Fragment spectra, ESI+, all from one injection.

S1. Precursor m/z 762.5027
184.073: 0.035
264.267: 0.026 C18H34N+
279.267: 0.015 C19H35O+
364.260: 0.021
399.252: 0.128
573.486: 0.061 C37H65O4+ (loss of C6H8NO4P)
587.493: 0.020
603.491: 0.012 C38H68O3P+ (loss of C5H5NO5)
621.483: 0.121
682.555: 0.138
728.508: 0.018
744.501: 0.030 C43H71NO7P+ (loss of H2O)
744.582: 0.016
762.504: 1.000 C43H73NO8P+ precursor
Assignment: Tentative composition C43H73NO8P+. (p = 0.79). Eluted at 290 s.

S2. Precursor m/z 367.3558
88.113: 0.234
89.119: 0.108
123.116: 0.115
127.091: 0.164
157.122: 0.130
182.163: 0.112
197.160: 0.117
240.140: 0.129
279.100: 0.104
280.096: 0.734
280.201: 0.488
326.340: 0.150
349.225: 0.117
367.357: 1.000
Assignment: Low-mass fragments fit 88.113 C5H14N+. Eluted at 292 s.

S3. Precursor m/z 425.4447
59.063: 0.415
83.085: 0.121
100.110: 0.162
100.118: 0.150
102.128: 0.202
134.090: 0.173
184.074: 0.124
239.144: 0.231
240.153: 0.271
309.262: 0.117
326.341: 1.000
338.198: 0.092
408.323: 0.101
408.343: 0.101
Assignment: Low-mass fragments fit 102.128 C6H16N+, 83.085 C6H11+. Eluted at 293 s.

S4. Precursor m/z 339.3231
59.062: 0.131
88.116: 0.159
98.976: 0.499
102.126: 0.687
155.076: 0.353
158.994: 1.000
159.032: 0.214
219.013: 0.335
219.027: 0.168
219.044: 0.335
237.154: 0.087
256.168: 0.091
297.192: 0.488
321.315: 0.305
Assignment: Tentative composition C22H43O2+. Another ion of the same compound would help confirm this. Eluted at 294 s.

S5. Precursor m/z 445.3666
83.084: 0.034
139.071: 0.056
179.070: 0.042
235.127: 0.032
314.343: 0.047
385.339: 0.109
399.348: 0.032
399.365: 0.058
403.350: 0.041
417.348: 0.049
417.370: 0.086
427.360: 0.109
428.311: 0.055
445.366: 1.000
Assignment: Tentative composition C29H49O3+. This scan alone may not settle the call. Eluted at 294 s.

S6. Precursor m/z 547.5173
184.072: 0.012
210.187: 0.595 C13H24NO+
227.210: 0.123 C13H27N2O+
227.224: 0.027
317.106: 0.031
361.276: 0.045
487.321: 0.143
488.273: 0.091
489.364: 0.013
512.178: 0.027
512.355: 0.013
530.496: 0.289 C35H64NO2+ (loss of NH3)
547.513: 1.000 C35H67N2O2+ precursor
Assignment: Tentative composition C35H67N2O2+. (p = 0.64). Eluted at 295 s.

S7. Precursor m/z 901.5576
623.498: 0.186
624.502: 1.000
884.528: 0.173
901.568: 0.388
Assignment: Tentative composition C47H83NO13P+. What was isolated is the M+1 isotope of that ion. (p = 0.71). Eluted at 296 s.

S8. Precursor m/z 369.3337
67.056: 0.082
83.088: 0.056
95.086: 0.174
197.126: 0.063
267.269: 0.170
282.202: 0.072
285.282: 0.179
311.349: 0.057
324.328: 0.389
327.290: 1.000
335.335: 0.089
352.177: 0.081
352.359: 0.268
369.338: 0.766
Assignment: Neutral losses: C3H6 to 327.290. Low-mass fragments fit 95.086 C7H11+. Eluted at 297 s.

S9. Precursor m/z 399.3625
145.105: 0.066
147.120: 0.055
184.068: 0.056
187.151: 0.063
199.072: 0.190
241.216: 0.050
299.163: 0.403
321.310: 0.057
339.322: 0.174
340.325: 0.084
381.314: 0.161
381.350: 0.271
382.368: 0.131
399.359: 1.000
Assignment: Composition C28H47O+; not identified further. This scan alone may not settle the call. Eluted at 297 s.

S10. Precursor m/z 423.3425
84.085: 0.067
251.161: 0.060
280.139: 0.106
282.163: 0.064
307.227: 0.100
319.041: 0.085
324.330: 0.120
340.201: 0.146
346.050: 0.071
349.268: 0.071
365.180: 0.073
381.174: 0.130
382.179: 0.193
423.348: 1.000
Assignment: Tentative composition C24H48NaO4+. Another ion of the same compound would help confirm this. Eluted at 298 s.

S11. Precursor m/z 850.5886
184.073: 0.185
665.515: 0.029
764.511: 0.012
792.567: 0.013
804.548: 0.017 C46H79NO8P+ (loss of C2H6O)
814.576: 0.011 C48H81NO7P+ (loss of 2 H2O)
816.585: 0.055
832.578: 0.263 C48H83NO8P+ (loss of H2O)
850.587: 1.000 C48H85NO9P+ precursor
Assignment: Likely the lipid PC 40:6;O (C48H84NO9P, [M+H]+). (p = 0.84). Eluted at 299 s.

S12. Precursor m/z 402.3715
59.064: 0.117
117.061: 0.073
133.111: 0.078
159.121: 0.128
163.073: 0.065
213.164: 0.321 C16H21+ (loss of C11H27NO)
256.990: 0.081
342.095: 0.094
367.331: 0.095
367.346: 0.544
384.337: 0.388
385.347: 1.000 C27H45O+ (loss of NH3)
385.371: 0.066
402.372: 0.985 C27H48NO+ precursor
Assignment: Composition C27H48NO+; not identified further. Class: Steroids and steroid derivatives. This scan alone may not settle the call. (p = 0.97). Eluted at 302 s.

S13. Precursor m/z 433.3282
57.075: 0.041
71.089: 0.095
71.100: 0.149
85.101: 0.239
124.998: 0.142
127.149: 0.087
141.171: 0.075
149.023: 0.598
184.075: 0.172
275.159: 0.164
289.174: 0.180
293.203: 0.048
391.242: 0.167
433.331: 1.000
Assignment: Composition C27H45O4+; not identified further. Eluted at 305 s.

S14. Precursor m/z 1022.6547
262.250: 0.119
280.260: 0.018
488.480: 0.015
500.475: 0.062
518.489: 0.668 C34H64NO2+
536.494: 0.057
536.511: 0.040
680.538: 0.065
698.558: 0.023
842.592: 0.142 C46H84NO12+ (loss of C6H12O6)
860.583: 0.021
860.612: 0.038 C46H86NO13+ (loss of C6H10O5)
1004.643: 0.678 C52H94NO17+ (loss of H2O)
1022.653: 1.000 C52H96NO18+ precursor
Assignment: [M+H]+ of C52H95NO18; a weak lead is CCCCCCCCCC=CCCC=CC(O)C(COC1OC(CO)C(OC2OC(CO)C(OC3OC(CO)C(O)C(O)C3O)C(O)C2O)C(O)C1O)NC(=O)CCCCCCCCCCCCCCC or something close to it. Class: Sphingolipids. (p = 0.53). Eluted at 307 s.
Structure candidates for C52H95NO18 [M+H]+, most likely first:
- CCCCCCCCCC=CCCC=CC(O)C(COC1OC(CO)C(OC2OC(CO)C(OC3OC(CO)C(O)C(O)C3O)C(O)C2O)C(O)C1O)NC(=O)CCCCCCCCCCCCCCC (0.31)
- CCCCCCCCCCCCCCCCCCCCCCCC=CCCC=CC(O)C(COC1OC(CO)C(OC2OC(CO)C(OC3OC(CO)C(O)C(O)C3O)C(O)C2O)C(O)C1O)NC(C)=O (0.05)
- CCCCCCCCCCCCCCCCCCCCCCC=CCCC=CC(O)C(COC1OC(CO)C(OC2OC(CO)C(OC3OC(CO)C(O)C(O)C3O)C(O)C2O)C(O)C1O)NC(=O)CC (0.04)
- other (0.60)

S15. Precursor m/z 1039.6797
262.250: 0.049 C18H32N+
500.481: 0.048 C34H62NO+
518.490: 0.438 C34H64NO2+
536.501: 0.123
680.544: 0.053 C40H74NO7+
842.592: 0.098 C46H84NO12+ (loss of C6H15NO6)
860.602: 0.023
1004.644: 0.730 C52H94NO17+ (loss of H2O + NH3)
1022.654: 1.000 C52H96NO18+ (loss of NH3)
Assignment: [M+NH4]+ of C52H95NO18; a weak lead is CCCCCCCCCC=CCCC=CC(O)C(COC1OC(CO)C(OC2OC(CO)C(OC3OC(CO)C(O)C(O)C3O)C(O)C2O)C(O)C1O)NC(=O)CCCCCCCCCCCCCCC or something close to it. Class: Sphingolipids. (p = 0.52). Eluted at 307 s.
Structure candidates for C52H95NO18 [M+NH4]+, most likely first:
- CCCCCCCCCC=CCCC=CC(O)C(COC1OC(CO)C(OC2OC(CO)C(OC3OC(CO)C(O)C(O)C3O)C(O)C2O)C(O)C1O)NC(=O)CCCCCCCCCCCCCCC (0.28)
- iGb3Cer d18:0/16:2, CCCC=CCC=CCCCCCCCC(=O)NC(COC1OC(CO)C(OC2OC(CO)C(O)C(OC3OC(CO)C(O)C(O)C3O)C2O)C(O)C1O)C(O)CCCCCCCCCCCCCCC (0.08)
- other (0.64)

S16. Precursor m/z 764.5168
184.074: 0.060
364.263: 0.024
383.252: 0.025
385.277: 0.013
401.268: 0.031
575.499: 0.499
579.530: 0.020
623.500: 0.159
649.513: 0.020
711.480: 0.012
746.510: 0.110 C43H73NO7P+ (loss of H2O)
747.521: 0.037
747.558: 0.019
764.521: 1.000 C43H75NO8P+ precursor
Assignment: Tentative composition C43H75NO8P+. Class: Glycerophospholipids. (p = 0.76). Eluted at 308 s.

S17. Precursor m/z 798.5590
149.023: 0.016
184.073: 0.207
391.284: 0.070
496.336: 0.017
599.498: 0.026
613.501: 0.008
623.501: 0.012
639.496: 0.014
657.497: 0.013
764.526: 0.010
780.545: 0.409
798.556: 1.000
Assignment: Composition C44H81NO9P+; not identified further. Eluted at 309 s.

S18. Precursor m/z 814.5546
184.073: 0.233
608.390: 0.017 C30H59NO9P+
623.501: 0.027
624.496: 0.024 C33H71NO7P+ (loss of C11H10O3)
625.507: 0.203
629.515: 0.012 C40H69O5+ (loss of C4H12NO5P)
646.409: 0.027 C33H61NO9P+ (loss of C11H20O)
673.561: 0.025
778.520: 0.019
780.549: 0.097
796.539: 0.195
797.525: 0.047 C44H78O10P+ (loss of NH3)
811.951: 0.009
814.551: 1.000 C44H81NO10P+ precursor
Assignment: Likely the lipid PC 36:4;O2 (C44H80NO10P, [M+H]+). (p = 0.73). Eluted at 309 s.

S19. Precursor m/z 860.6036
250.253: 0.026
262.253: 0.243 C18H32N+
280.263: 0.041 C18H34NO+
488.481: 0.030
500.480: 0.177 C34H62NO+
502.495: 0.025
518.490: 0.799 C34H64NO2+
536.501: 0.159 C34H66NO3+
680.542: 0.528 C40H74NO7+ (loss of C6H12O6)
698.553: 0.187 C40H76NO8+ (loss of C6H10O5)
842.592: 1.000 C46H84NO12+ (loss of H2O)
860.601: 0.450 C46H86NO13+ precursor
Assignment: Tentatively the lipid Hex2Cer 34:2;O2 (C46H85NO13, [M+H]+). (p = 0.81). Eluted at 311 s.

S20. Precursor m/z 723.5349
540.472: 0.224
664.463: 0.321 C36H68NNaO6P+ (loss of C3H9N)
721.232: 0.008
723.536: 1.000 C39H77N2NaO6P+ precursor
Assignment: Tentatively the lipid SM 34:2;O2 (C39H77N2O6P, [M+Na]+). (p = 0.56). Eluted at 319 s.

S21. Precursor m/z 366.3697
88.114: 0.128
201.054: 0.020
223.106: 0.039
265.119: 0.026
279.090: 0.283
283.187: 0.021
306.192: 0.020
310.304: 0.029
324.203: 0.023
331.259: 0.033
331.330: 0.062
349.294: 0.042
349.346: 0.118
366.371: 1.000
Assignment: Neutral losses: NH3 to 349.346. Eluted at 325 s.

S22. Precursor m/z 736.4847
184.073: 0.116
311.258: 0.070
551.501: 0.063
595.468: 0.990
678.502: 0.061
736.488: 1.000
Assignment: Composition C41H71NO8P+; not identified further. Eluted at 326 s.

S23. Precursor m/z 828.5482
184.073: 0.171
518.321: 0.006
551.500: 0.269 C35H67O4+
562.288: 0.017 C30H45NO7P+
633.518: 0.017
643.524: 0.006
645.480: 0.006
769.471: 0.007
810.580: 0.035
811.524: 0.034 C48H76O8P+ (loss of NH3)
825.905: 0.007
828.547: 1.000 C48H79NO8P+ precursor
Assignment: Likely formula C48H78NO8P ([M+H]+, ion C48H79NO8P+). Class: Glycerophospholipids. This scan alone may not settle the call. (p = 0.79). Eluted at 327 s.

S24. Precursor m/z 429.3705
95.086: 0.016 C7H11+
163.112: 0.030 C11H15O+
165.091: 0.161 C10H13O2+
177.088: 0.026
191.109: 0.018
201.132: 0.025
205.125: 0.033
215.146: 0.016
233.148: 0.021
369.329: 0.015
379.323: 0.023
411.357: 0.022
414.351: 0.020
429.372: 1.000 C29H49O2+ precursor
Assignment: Tentative composition C29H49O2+. This scan alone may not settle the call. (p = 0.85). Eluted at 330 s.
Structure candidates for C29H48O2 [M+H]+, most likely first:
- Cc1c(C)c2c(c(C)c1O)C=CC(C)(CCCC(C)CCCC(C)CCCC(C)C)O2 (0.22)
- C=C(C)C(CCC(C)CCCC(C)C)CCC1(C)CCc2c(C)c(O)c(C)c(C)c2O1 (0.03)
- other (0.75)

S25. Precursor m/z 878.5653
184.073: 0.149
252.268: 0.013
264.268: 0.076 C18H34N+
506.491: 0.035 C33H64NO2+
518.491: 0.153 C34H64NO2+
520.505: 0.017 C34H66NO2+
536.501: 0.299 C34H66NO3+
554.512: 0.037 C34H68NO4+
698.552: 0.169
716.561: 0.035
860.603: 0.416
878.567: 1.000 C52H81NO8P+ precursor
Assignment: Composition C52H81NO8P+; not identified further. Class: Glycerophospholipids. This scan alone may not settle the call. (p = 0.95). Eluted at 334 s.

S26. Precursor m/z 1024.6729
264.268: 0.167 C18H34N+
502.495: 0.107 C34H64NO+
520.506: 0.817
538.516: 0.174
682.556: 0.102 C40H76NO7+
700.565: 0.034
844.610: 0.229 C46H86NO12+ (loss of C6H12O6)
862.619: 0.125 C46H88NO13+ (loss of C6H10O5)
1006.660: 1.000 C52H96NO17+ (loss of H2O)
1024.669: 0.977 C52H98NO18+ precursor
Assignment: [M+H]+ of C52H97NO18; a weak lead is iGb3Cer d18:1/16:0, CCCCCCCCCCCCCC=CC(O)C(COC1OC(CO)C(OC2OC(CO)C(O)C(OC3OC(CO)C(O)C(O)C3O)C2O)C(O)C1O)NC(=O)CCCCCCCCCCCCCCC or something close to it. Class: Sphingolipids. (p = 0.53). Eluted at 335 s.
Structure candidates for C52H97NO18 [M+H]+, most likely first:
- CCCCCCCCCCCCCC=CC(O)C(COC1OC(CO)C(OC2OC(CO)C(OC3OC(CO)C(O)C(O)C3O)C(O)C2O)C(O)C1O)NC(=O)CCCCCCCCCCCCCCC (0.27)
- iGb3Cer d18:1/16:0, CCCCCCCCCCCCCC=CC(O)C(COC1OC(CO)C(OC2OC(CO)C(O)C(OC3OC(CO)C(O)C(O)C3O)C2O)C(O)C1O)NC(=O)CCCCCCCCCCCCCCC (0.07)
- CCCCCCCCCCCCCC=CC(O)C(COC1OC(COC2OC(COC3OC(CO)C(O)C(O)C3O)C(O)C(O)C2O)C(O)C(O)C1O)NC(=O)CCCCCCCCCCCCCCC (0.04)
- other (0.62)

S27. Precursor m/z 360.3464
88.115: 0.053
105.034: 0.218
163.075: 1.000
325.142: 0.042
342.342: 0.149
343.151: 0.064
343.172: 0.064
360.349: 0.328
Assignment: Candidate ion formulas, none certain: C21H46NO3+ 0.39. Eluted at 338 s.

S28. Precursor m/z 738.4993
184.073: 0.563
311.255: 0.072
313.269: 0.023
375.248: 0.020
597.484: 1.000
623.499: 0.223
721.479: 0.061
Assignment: Composition C41H73NO8P+; not identified further. Eluted at 338 s.

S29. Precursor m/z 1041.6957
264.267: 0.057 C18H34N+
502.493: 0.033
520.507: 0.386
538.517: 0.104
682.557: 0.036
844.605: 0.090
862.620: 0.068 C46H88NO13+ (loss of C6H13NO5)
1006.658: 0.600 C52H96NO17+ (loss of H2O + NH3)
1024.672: 1.000 C52H98NO18+ (loss of NH3)
1041.694: 0.129 C52H101N2O18+ precursor
Assignment: Likely formula C52H97NO18 ([M+NH4]+, ion C52H101N2O18+). Class: Sphingolipids. (p = 0.98). Eluted at 340 s.
Structure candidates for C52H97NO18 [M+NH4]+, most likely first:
- CCCCCCCCCCCCCC=CC(O)C(COC1OC(CO)C(OC2OC(CO)C(OC3OC(CO)C(O)C(O)C3O)C(O)C2O)C(O)C1O)NC(=O)CCCCCCCCCCCCCCC (0.30)
- iGb3Cer d18:0/16:1, CCCCCCCCCC=CCCCCC(=O)NC(COC1OC(CO)C(OC2OC(CO)C(O)C(OC3OC(CO)C(O)C(O)C3O)C2O)C(O)C1O)C(O)CCCCCCCCCCCCCCC (0.09)
- CCCCCCCCCCCCCC=CC(O)C(COC1OC(COC2OC(COC3OC(CO)C(O)C(O)C3O)C(O)C(O)C2O)C(O)C(O)C1O)NC(=O)CCCCCCCCCCCCCCC (0.06)
- CCCCCCCCCCC=CCCCCCCCCCCCC(=O)NC(COC1OC(CO)C(OC2OC(CO)C(OC3OC(CO)C(O)C(O)C3O)C(O)C2O)C(O)C1O)C(O)CCCCCCC (0.03)
- other (0.52)

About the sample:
Source: Mus musculus
Enos background: +/+
Material: kidney
Genotype: db/m
Health: control
Title: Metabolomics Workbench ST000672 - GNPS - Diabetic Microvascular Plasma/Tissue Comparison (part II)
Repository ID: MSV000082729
